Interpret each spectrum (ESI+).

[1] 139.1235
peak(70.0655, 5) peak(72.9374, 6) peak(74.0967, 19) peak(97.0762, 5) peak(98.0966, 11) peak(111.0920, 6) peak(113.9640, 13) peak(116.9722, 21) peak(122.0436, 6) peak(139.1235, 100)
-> Best ion formula, uncertain: C8H15N2+. The call may need more than this one scan. Retention time: 6.3 min.

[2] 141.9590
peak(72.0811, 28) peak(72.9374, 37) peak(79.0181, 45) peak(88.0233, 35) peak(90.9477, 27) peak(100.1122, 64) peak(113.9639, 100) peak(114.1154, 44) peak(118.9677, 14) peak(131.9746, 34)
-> Likely inorganic or metal-containing ion. A better scan would help confirm this. Retention time: 6.2 min.

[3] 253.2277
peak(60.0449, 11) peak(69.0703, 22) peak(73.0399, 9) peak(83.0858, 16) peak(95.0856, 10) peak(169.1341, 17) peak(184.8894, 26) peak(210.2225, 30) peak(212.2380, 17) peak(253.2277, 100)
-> Best ion formula, uncertain: C15H29N2O+. A better scan would help confirm this. Retention time: 6.2 min.
Fragment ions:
- 253.2277: C15H29N2O+ (precursor)
- 210.2225: C14H28N+
- 169.1341: C9H17N2O+
- 95.0856: C7H11+
- 83.0858: C6H11+
- 73.0399: C2H5N2O+
- 69.0703: C5H9+
- 60.0449: C2H6NO+

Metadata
Instrument: Q Exactive
Sample metadata: run type: blank
Project: Nicotine Feeding Response Metabolomics
